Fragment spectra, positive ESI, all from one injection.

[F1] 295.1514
69.034, 95 (C4H5O+) / 81.034, 79 (C5H5O+) / 85.028, 74 (C4H5O2+) / 87.044, 68 (C4H7O2+) / 97.028, 82 (C5H5O2+) / 97.065, 29 (C6H9O+) / 99.044, 38 (C5H7O2+) / 107.086, 30 (C8H11+) / 109.065, 55 (C7H9O+) / 115.039, 84 (C5H7O3+) / 119.085, 28 (C9H11+) / 125.060, 89 (C7H9O2+) / 133.049, 31 (C5H9O4+) / 135.044, 38 (C8H7O2+) / 149.096, 31 (C10H13O+) / 151.039, 81 (C8H7O3+) / 151.075, 30 (C9H11O2+) / 191.107, 39 (C12H15O2+) / 209.117, 176 (C12H17O3+ (C2H7NaO2 lost)) / 253.085, 30 / 277.121, 33 / 295.151, 999 (precursor)
Interpretation: Ion formula probably C14H24NaO5+. Another ion of the same compound would help confirm this. Elutes at 2.6 min.

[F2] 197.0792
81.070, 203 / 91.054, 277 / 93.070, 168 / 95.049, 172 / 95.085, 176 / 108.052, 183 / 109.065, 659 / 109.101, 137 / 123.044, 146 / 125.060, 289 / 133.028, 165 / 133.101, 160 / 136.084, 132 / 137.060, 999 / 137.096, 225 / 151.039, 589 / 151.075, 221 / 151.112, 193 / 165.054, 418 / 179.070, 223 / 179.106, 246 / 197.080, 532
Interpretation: Neutral losses: H2O to 179.070, CH4O to 165.054, C2H6O to 151.039, C2H4O2 to 137.060. Fragments with one fitting formula: 137.096 C9H13O+, 125.060 C7H9O2+, 123.044 C7H7O2+, 109.101 C8H13+, 109.065 C7H9O+, 95.085 C7H11+, 95.049 C6H7O+, 93.070 C7H9+, 91.054 C7H7+, 81.070 C6H9+. No confident formula. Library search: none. Elutes at 2.7 min.

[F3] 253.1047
95.049, 34 (C6H7O+) / 97.065, 29 (C6H9O+) / 99.044, 30 (C5H7O2+) / 109.065, 86 (C7H9O+) / 121.065, 52 (C8H9O+) / 123.080, 62 / 133.101, 27 (C10H13+) / 135.080, 27 / 137.096, 28 (C9H13O+) / 149.096, 34 (C10H13O+) / 151.075, 27 (C9H11O2+) / 165.091, 26 (C10H13O2+ (CH5NaO3 lost)) / 175.075, 34 (C11H11O2+ (H7NaO3 lost)) / 179.070, 91 (C10H11O3+ (CH7NaO2 lost)) / 181.086, 72 (C10H13O3+ (CH5NaO2 lost)) / 193.122, 73 / 213.043, 83 / 217.122, 58 / 231.053, 201 / 235.133, 75 / 249.064, 30 / 253.105, 999 (precursor)
Interpretation: Ion formula probably C11H18NaO5+. Another ion of the same compound would help confirm this. Elutes at 2.7 min.

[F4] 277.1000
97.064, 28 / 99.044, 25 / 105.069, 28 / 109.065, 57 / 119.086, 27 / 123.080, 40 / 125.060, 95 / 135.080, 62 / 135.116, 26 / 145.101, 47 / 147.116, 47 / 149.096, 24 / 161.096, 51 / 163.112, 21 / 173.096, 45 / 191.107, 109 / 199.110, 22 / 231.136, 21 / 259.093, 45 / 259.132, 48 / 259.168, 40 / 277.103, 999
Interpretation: Fragments with one fitting formula: 163.112 C11H15O+, 161.096 C11H13O+, 149.096 C10H13O+, 135.116 C10H15+, 125.060 C7H9O2+, 119.086 C9H11+, 109.065 C7H9O+, 105.069 C8H9+, 99.044 C5H7O2+, 97.064 C6H9O+. No confident formula. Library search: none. Elutes at 2.7 min.

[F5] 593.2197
98.042, 58 / 123.044, 67 (C7H7O2+) / 137.059, 999 (C8H9O2+) / 165.055, 72 (C9H9O3+) / 175.037, 242 (C8H8NaO3+) / 183.128, 61 / 189.053, 86 (C9H10NaO3+) / 219.063, 342 (C10H12NaO4+) / 234.086, 964 (C11H15NaO4+•) / 351.105, 242 (C15H20NaO8+) / 365.120, 372 (C16H22NaO8+) / 431.166, 275 / 462.050, 64 / 488.203, 79 / 593.222, 782 (precursor)
Interpretation: Tentatively COc1cc(C(O)C(CO)Oc2c(OC)cc(CCCO)cc2OC)ccc1OC1OC(CO)C(O)C(O)C1O or a related isomer (C27H38O13, [M+Na]+). Class: Lignan glycosides. Elutes at 2.8 min.
Possible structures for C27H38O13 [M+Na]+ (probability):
COc1cc(C(O)C(CO)Oc2c(OC)cc(CCCO)cc2OC)ccc1OC1OC(CO)C(O)C(O)C1O, p=0.22
something else, p=0.78

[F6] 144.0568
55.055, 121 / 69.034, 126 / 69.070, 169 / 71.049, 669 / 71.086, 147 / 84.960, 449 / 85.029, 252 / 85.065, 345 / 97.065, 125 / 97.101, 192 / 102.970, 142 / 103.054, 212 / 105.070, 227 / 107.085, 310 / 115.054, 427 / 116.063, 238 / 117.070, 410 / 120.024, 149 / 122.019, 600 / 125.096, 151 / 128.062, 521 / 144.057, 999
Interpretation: Neutral losses: CO to 116.063. Fragments with one fitting formula: 115.054 C9H7+, 103.054 C8H7+, 69.070 C5H9+, 69.034 C4H5O+, 55.055 C4H7+. No confident formula. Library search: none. Elutes at 2.8 min.

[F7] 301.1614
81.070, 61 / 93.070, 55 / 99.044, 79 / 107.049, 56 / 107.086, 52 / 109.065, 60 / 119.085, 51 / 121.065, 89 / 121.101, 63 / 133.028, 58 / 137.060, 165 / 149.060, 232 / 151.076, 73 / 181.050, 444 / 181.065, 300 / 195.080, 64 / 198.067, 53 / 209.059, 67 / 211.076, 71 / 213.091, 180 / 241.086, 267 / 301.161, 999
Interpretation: Fragments with one fitting formula: 121.065 C8H9O+, 119.085 C9H11+, 109.065 C7H9O+, 107.086 C8H11+, 107.049 C7H7O+, 99.044 C5H7O2+, 93.070 C7H9+, 81.070 C6H9+. No confident formula. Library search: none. Elutes at 2.8 min.

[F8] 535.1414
89.060, 49 (C4H9O2+) / 106.973, 50 (C3NaO3+) / 167.070, 104 (C9H11O3+) / 177.016, 87 (C7H6NaO4+) / 192.039, 949 (C8H9NaO4+•) / 193.046, 110 / 205.047, 65 (C9H10NaO4+) / 218.027, 51 / 365.084, 81 (C15H18NaO9+) / 412.709, 53 / 446.397, 47 / 535.141, 999 (precursor)
Interpretation: Tentatively COc1cc(C(=O)OCC2OC(Oc3c(OC)cc(O)cc3OC)C(O)C(O)C2O)cc(OC)c1O or a related isomer (C23H28O13, [M+Na]+). Elutes at 2.9 min.
Possible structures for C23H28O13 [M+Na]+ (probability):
COc1cc(C(=O)OCC2OC(Oc3c(OC)cc(O)cc3OC)C(O)C(O)C2O)cc(OC)c1O, p=0.19
COc1cc(C(=O)OCC2OC(Oc3cc(O)c(OC)c(OC)c3)C(O)C(O)C2O)cc(OC)c1O, p=0.09
COc1cc(OC2OC(COC(=O)c3cc(OC)c(O)c(OC)c3)C(O)C(O)C2O)cc(OC)c1O (in silico), p=0.06
something else, p=0.66

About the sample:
Sample origin: Homo sapiens
Instrument: Q Exactive
Treatment: sleep restriction/sleep loss
Time: visit 1
Method: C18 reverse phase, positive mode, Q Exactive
Material: stool
Extract: ethanol-water (9:1)
Title: ONR Primary - Stool
Repository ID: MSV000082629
